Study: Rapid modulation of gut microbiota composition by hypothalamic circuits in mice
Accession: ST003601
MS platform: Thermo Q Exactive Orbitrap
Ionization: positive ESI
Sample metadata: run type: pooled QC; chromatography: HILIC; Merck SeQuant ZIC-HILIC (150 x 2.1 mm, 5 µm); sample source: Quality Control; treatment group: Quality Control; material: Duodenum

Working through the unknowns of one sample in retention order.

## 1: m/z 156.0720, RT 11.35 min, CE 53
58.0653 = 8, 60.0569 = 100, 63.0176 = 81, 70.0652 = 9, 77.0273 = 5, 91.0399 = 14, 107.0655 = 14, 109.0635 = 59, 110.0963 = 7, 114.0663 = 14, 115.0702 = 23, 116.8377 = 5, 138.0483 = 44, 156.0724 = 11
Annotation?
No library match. No formula scored well. Small ions: 110.0963 C7H12N+.

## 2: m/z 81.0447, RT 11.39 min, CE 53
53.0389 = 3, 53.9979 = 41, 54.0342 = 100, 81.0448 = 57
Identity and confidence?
C4H5N2+; most likely C4H4N2 as [M+H]+. No structure assigned.
Fragment ions: 54.0342: C3H4N+ (HCN lost) | 81.0448: C4H5N2+ precursor
Ranked candidates: 34% Pyrimidine, c1cncnc1 as [M+H]+ | 7% 1H-imidazol-5-ylmethanol, OCc1cnc[nH]1 as [M+H-H2O]+ | 3% Pyrazine, c1cnccn1 as [M+H]+ | 56% other

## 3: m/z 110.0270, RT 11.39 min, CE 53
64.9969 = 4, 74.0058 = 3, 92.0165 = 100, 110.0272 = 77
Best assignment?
Likely Hypotaurine, NCCS(=O)O (C2H7NO2S, [M+H]+).
Fragment ions: 92.0165: C2H6NOS+ (H2O lost) | 110.0272: C2H8NO2S+ precursor
Ranked candidates for C2H7NO2S [M+H]+: 77% Hypotaurine, NCCS(=O)O | 23% other

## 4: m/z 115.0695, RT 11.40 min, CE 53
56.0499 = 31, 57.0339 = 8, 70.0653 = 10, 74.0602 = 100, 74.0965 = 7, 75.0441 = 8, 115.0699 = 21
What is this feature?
Ion formula probably C4H8N3O+. What was isolated is the M+1 isotope of that ion.

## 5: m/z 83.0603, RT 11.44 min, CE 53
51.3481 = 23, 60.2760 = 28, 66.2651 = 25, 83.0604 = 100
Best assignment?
Composition C4H7N2+; not identified further. A better scan would help confirm this.

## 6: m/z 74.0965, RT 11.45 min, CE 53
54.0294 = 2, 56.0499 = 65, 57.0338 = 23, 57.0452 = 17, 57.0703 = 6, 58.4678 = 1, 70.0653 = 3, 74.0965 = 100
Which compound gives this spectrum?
Ion formula probably C4H12N+. The spectrum may be mixed.

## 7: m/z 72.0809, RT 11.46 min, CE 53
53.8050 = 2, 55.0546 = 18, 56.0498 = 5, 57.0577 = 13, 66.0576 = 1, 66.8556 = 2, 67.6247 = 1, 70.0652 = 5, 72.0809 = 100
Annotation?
Composition C4H10N+; not identified further.
Fragment ions: 55.0546: C4H7+ (NH3 lost) | 56.0498: C3H6N+ (CH4 lost) | 72.0809: C4H10N+ precursor

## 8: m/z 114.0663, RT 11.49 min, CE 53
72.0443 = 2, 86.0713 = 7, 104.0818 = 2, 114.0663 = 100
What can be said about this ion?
Likely Creatinine, CN1CC(=O)NC1=N (C4H7N3O, [M+H]+).
Fragment ions: 72.0443: C3H6NO+ (CH2N2 lost) | 86.0713: C3H8N3+ (CO lost) | 114.0663: C4H8N3O+ precursor
Ranked candidates: 71% Creatinine, CN1CC(=O)NC1=N as [M+H]+ | 5% Creatine, CN(CC(=O)O)C(=N)N as [M+H-H2O]+ | 24% other

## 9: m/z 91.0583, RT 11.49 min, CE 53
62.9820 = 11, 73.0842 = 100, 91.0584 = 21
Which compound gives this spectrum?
Composition C3H8NO2+; not identified further. What was isolated is the M+1 isotope of that ion. The spectrum may be mixed.

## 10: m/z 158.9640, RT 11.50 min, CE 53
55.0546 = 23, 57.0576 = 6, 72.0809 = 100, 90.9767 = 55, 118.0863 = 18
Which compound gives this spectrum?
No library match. No formula scored well.

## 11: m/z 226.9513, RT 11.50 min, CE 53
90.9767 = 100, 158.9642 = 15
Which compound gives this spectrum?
Probably not a sample metabolite as such: salt cluster ion, C3HO4F3Na3+.

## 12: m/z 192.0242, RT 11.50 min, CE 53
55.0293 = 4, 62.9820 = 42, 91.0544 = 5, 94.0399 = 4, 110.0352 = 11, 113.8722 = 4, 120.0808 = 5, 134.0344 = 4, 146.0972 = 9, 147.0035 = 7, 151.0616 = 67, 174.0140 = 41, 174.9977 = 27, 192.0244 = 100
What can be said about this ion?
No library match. No formula scored well. Losses from the precursor: NH3 to 174.9977, H2O to 174.0140, CH3NO to 147.0035, C5H7NO3 to 62.9820. Small ions: 94.0399 C4H4N3+.

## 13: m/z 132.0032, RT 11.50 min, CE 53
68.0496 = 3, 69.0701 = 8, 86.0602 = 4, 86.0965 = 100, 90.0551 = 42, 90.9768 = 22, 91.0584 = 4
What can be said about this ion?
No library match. No formula scored well. The spectrum may be mixed.

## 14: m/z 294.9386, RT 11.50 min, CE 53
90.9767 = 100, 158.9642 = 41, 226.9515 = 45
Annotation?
Reads as inorganic or metal-containing ion.

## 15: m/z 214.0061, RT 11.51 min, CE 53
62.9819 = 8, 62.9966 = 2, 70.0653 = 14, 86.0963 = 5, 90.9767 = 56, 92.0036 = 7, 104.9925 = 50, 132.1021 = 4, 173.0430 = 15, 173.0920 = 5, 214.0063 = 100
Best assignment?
Probably not a sample metabolite as such: salt cluster ion, C5H7NO4Na3+.
